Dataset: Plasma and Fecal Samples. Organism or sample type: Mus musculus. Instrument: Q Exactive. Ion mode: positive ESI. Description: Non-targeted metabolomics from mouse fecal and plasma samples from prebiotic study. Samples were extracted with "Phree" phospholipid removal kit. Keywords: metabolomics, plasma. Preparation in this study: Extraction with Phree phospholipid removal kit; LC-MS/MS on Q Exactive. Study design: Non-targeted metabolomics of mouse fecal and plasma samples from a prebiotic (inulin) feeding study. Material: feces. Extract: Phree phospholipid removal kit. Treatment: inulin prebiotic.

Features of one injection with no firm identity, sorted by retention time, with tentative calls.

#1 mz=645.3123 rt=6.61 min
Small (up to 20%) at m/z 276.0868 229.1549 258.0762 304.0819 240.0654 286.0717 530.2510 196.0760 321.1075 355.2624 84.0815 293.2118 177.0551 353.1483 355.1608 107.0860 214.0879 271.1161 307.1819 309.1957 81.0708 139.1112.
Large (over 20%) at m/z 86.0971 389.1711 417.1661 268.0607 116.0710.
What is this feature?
Low-mass fragments fit 116.0710 C5H10NO2+, 86.0971 C5H12N+.

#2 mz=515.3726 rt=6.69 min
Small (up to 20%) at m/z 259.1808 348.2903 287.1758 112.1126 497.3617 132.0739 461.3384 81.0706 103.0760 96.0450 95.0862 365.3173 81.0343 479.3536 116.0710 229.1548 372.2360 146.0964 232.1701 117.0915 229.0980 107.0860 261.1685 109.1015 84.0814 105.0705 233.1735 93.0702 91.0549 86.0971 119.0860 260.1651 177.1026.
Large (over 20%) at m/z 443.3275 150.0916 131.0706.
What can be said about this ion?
Mass differences fit H2O to 497.3617. Low-mass fragments fit 150.0916 C9H12NO+, 131.0706 C6H11O3+, 112.1126 C7H14N+.

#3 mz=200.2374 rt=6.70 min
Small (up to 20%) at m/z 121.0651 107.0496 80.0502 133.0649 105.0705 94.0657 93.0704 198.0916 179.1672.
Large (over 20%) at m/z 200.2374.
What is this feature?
Ion formula probably C13H30N+.

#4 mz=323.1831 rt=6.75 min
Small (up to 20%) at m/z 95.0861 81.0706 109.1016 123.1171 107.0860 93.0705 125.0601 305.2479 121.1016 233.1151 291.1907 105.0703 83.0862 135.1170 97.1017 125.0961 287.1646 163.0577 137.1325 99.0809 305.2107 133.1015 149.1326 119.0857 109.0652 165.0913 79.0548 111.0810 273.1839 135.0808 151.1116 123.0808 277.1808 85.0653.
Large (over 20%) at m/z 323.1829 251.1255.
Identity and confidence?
Ion C16H28NaO5+, likely [M+Na]+ of C16H28O5; structure open. Another ion of the same compound would help confirm this. (p = 0.89).
Assigned peaks: 79.0548: C6H7+; 81.0706: C6H9+; 83.0862: C6H11+; 85.0653: C5H9O+; 93.0705: C7H9+; 95.0861: C7H11+; 97.1017: C7H13+; 99.0809: C6H11O+; 105.0703: C8H9+; 107.0860: C8H11+; 109.0652: C7H9O+; 109.1016: C8H13+; 111.0810: C7H11O+; 119.0857: C9H11+; 121.1016: C9H13+; 123.0808: C8H11O+; 123.1171: C9H15+; 125.0601: C7H9O2+; 125.0961: C8H13O+; 133.1015: C10H13+; 135.0808: C9H11O+; 135.1170: C10H15+; 137.1325: C10H17+; 149.1326: C11H17+; 151.1116: C10H15O+; 165.0913: C10H13O2+; 233.1151: C12H18NaO3+ loss of C4H10O2; 251.1255: C12H20NaO4+ loss of C4H8O; 323.1829: precursor

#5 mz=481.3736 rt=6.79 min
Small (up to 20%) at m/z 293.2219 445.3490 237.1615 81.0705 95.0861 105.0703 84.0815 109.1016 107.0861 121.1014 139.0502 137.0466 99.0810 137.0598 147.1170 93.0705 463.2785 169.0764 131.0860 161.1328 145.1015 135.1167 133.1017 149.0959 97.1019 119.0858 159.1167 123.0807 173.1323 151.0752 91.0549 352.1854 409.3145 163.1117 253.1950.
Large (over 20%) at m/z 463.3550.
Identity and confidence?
Low-mass fragments fit 121.1014 C9H13+, 109.1016 C8H13+, 107.0861 C8H11+, 105.0703 C8H9+, 95.0861 C7H11+, 84.0815 C5H10N+, 81.0705 C6H9+.

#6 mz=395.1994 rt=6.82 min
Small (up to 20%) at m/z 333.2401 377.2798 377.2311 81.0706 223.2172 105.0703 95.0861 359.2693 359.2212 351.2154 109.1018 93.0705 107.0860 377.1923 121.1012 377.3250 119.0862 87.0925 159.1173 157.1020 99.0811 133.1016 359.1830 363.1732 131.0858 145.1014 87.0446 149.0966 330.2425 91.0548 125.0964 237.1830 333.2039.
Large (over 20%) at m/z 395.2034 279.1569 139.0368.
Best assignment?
Low-mass fragments fit 159.1173 C12H15+, 157.1020 C12H13+, 133.1016 C10H13+, 121.1012 C9H13+, 119.0862 C9H11+, 109.1018 C8H13+, 107.0860 C8H11+, 105.0703 C8H9+, 99.0811 C6H11O+, 95.0861 C7H11+, 93.0705 C7H9+, 87.0925 C4H11N2+, 81.0706 C6H9+.

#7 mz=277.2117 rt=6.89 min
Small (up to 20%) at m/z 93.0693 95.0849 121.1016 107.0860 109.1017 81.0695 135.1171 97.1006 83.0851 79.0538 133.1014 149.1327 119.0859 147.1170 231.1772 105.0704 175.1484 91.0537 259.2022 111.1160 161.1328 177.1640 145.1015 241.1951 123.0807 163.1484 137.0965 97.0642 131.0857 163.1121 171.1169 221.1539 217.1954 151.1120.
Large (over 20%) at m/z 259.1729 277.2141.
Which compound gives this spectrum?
Low-mass fragments fit 95.0849 C7H11+, 83.0851 C6H11+, 81.0695 C6H9+.

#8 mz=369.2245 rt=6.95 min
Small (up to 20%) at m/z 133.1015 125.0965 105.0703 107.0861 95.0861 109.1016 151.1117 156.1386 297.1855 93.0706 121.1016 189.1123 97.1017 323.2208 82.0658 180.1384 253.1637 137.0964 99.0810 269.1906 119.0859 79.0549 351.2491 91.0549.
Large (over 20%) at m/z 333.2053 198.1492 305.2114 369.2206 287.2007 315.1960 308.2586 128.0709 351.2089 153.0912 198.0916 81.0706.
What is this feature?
Mass differences fit 2 H2O to 333.2053, CH2O2 to 323.2208. Low-mass fragments fit 156.1386 C9H18NO+, 137.0964 C9H13O+, 133.1015 C10H13+, 128.0709 C6H10NO2+, 125.0965 C8H13O+, 121.1016 C9H13+, 119.0859 C9H11+, 109.1016 C8H13+, 107.0861 C8H11+, 105.0703 C8H9+, 99.0810 C6H11O+, 97.1017 C7H13+, 95.0861 C7H11+, 93.0706 C7H9+, 91.0549 C7H7+, 82.0658 C5H8N+, 81.0706 C6H9+, 79.0549 C6H7+.

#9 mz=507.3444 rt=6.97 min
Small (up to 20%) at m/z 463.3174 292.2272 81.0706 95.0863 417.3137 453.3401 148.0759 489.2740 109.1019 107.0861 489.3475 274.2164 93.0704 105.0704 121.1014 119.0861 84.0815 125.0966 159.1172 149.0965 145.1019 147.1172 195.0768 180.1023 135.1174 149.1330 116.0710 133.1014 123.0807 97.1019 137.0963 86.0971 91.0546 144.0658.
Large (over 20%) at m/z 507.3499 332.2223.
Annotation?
Low-mass fragments fit 159.1172 C12H15+, 149.0965 C10H13O+, 147.1172 C11H15+, 145.1019 C11H13+, 125.0966 C8H13O+, 121.1014 C9H13+, 119.0861 C9H11+, 109.1019 C8H13+, 107.0861 C8H11+, 105.0704 C8H9+, 95.0863 C7H11+, 93.0704 C7H9+, 84.0815 C5H10N+, 81.0706 C6H9+. Candidate ion formulas, none certain: C28H47N2O6+ (87% of fragment height).

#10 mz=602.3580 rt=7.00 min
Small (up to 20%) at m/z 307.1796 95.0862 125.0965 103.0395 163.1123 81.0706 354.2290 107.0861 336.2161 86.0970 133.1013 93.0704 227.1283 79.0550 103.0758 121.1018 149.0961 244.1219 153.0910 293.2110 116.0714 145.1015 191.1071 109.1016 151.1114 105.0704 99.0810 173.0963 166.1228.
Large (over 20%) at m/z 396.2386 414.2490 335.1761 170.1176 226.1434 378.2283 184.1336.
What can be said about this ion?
Ion formula probably C30H52NO11+. (p = 0.65).
Assigned peaks: 79.0550: C6H7+; 81.0706: C6H9+; 86.0970: C5H12N+; 93.0704: C7H9+; 95.0862: C7H11+; 99.0810: C6H11O+; 103.0395: C4H7O3+; 103.0758: C5H11O2+; 105.0704: C8H9+; 107.0861: C8H11+; 109.1016: C8H13+; 116.0714: C5H10NO2+; 121.1018: C9H13+; 125.0965: C8H13O+; 133.1013: C10H13+; 145.1015: C11H13+; 149.0961: C10H13O+; 151.1114: C10H15O+; 153.0910: C9H13O2+; 163.1123: C11H15O+; 166.1228: C10H16NO+; 170.1176: C9H16NO2+; 173.0963: C12H13O+; 184.1336: C10H18NO2+; 191.1071: C12H15O2+; 226.1434: C12H20NO3+; 227.1283: C12H19O4+; 293.2110: C18H29O3+; 307.1796: C17H25NO4+•; 336.2161: C19H30NO4+; 354.2290: C19H32NO5+; 378.2283: C21H32NO5+; 396.2386: C21H34NO6+; 414.2490: C21H36NO7+

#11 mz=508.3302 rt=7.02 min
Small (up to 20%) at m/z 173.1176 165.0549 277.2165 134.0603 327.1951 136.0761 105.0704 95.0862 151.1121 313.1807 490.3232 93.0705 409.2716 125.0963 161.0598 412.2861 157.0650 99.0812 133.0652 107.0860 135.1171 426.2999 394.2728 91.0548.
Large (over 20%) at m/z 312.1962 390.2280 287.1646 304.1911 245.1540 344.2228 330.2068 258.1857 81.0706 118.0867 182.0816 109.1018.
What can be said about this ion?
Low-mass fragments fit 173.1176 C9H17O3+, 151.1121 C10H15O+, 136.0761 C8H10NO+, 135.1171 C10H15+, 125.0963 C8H13O+, 118.0867 C5H12NO2+, 109.1018 C8H13+, 107.0860 C8H11+, 105.0704 C8H9+, 99.0812 C6H11O+, 95.0862 C7H11+, 93.0705 C7H9+, 91.0548 C7H7+, 81.0706 C6H9+.

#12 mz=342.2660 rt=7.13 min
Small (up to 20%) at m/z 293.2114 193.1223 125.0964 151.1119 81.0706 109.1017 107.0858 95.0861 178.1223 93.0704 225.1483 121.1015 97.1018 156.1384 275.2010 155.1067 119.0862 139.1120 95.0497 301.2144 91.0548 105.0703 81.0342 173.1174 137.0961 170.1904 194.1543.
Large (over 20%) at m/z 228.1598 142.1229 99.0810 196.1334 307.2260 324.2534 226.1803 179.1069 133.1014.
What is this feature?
Low-mass fragments fit 170.1904 C11H24N+, 142.1229 C8H16NO+, 139.1120 C9H15O+, 133.1014 C10H13+, 125.0964 C8H13O+, 121.1015 C9H13+, 119.0862 C9H11+, 109.1017 C8H13+, 107.0858 C8H11+, 105.0703 C8H9+, 99.0810 C6H11O+, 97.1018 C7H13+, 95.0861 C7H11+, 95.0497 C6H7O+, 93.0704 C7H9+, 91.0548 C7H7+, 81.0706 C6H9+, 81.0342 C5H5O+.

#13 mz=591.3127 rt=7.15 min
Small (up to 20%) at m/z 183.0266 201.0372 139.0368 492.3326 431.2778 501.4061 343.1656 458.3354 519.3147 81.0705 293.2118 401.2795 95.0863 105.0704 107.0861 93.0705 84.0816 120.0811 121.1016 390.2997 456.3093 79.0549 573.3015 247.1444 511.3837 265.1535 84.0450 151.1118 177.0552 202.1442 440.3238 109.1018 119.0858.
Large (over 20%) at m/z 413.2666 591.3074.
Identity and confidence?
Ion C30H48NaO10+, likely [M+Na]+ of C30H48O10; structure open. A better scan would help confirm this. (p = 0.87).
Assigned peaks: 139.0368: C5H8NaO3+; 183.0266: C6H8NaO5+; 201.0372: C6H10NaO6+; 413.2666: C24H38NaO4+; 431.2778: C24H40NaO5+

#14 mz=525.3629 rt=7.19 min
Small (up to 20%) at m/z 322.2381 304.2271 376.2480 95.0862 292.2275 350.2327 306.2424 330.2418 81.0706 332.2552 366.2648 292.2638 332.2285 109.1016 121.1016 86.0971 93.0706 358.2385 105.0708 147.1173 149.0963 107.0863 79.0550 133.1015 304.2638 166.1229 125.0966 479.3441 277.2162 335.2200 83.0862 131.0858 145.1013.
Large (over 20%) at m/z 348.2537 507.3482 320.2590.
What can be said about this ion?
Low-mass fragments fit 149.0963 C10H13O+, 147.1173 C11H15+, 145.1013 C11H13+, 133.1015 C10H13+, 131.0858 C10H11+, 125.0966 C8H13O+, 121.1016 C9H13+, 109.1016 C8H13+, 107.0863 C8H11+, 105.0708 C8H9+, 95.0862 C7H11+, 93.0706 C7H9+, 86.0971 C5H12N+, 83.0862 C6H11+, 81.0706 C6H9+, 79.0550 C6H7+.

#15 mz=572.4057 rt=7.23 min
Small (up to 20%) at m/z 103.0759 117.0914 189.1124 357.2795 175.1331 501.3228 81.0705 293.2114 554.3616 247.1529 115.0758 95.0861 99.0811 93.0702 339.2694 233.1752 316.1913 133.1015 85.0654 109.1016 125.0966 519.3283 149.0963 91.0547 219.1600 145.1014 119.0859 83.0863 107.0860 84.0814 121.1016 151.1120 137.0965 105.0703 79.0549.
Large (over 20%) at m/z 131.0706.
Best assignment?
Low-mass fragments fit 131.0706 C6H11O3+, 117.0914 C6H13O2+, 103.0759 C5H11O2+. Candidate ion formulas, none certain: C33H54N3O5+ (97% of fragment height).
